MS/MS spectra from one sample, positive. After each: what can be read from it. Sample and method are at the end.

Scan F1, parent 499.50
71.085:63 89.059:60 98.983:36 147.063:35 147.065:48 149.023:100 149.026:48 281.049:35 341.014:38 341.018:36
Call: Low-mass fragments fit 147.065 C6H11O4+. RT = 15.0 min

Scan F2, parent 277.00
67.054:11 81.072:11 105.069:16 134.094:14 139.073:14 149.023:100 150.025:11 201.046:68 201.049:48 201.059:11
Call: Low-mass fragments fit 149.023 C8H5O3+, 67.054 C5H7+. RT = 15.0 min

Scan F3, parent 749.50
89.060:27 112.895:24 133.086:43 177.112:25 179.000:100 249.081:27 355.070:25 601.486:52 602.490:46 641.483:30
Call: Low-mass fragments fit 89.060 C4H9O2+. RT = 15.0 min

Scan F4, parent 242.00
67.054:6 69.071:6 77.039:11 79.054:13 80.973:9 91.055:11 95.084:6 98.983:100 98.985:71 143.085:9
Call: Unassigned. RT = 15.0 min

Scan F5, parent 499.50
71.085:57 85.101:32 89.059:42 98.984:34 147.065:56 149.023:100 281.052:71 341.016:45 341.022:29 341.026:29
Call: Low-mass fragments fit 147.065 C6H11O4+, 85.101 C6H13+. RT = 15.0 min

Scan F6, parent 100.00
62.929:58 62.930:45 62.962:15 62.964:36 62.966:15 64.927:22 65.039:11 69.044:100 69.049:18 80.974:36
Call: Not annotated. RT = 15.0 min

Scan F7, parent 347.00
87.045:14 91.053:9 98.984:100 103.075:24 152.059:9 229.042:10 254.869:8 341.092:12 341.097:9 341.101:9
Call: Low-mass fragments fit 103.075 C5H11O2+. RT = 15.0 min

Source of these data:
Study organism: Water
Preparation in this study: Passive sampler HLB disks freeze-dried, spiked with isotope-labelled standards, extracted with acetone, exchanged to methanol; reversed-phase LC-HRMS, pre-defined or in-house method.
Sample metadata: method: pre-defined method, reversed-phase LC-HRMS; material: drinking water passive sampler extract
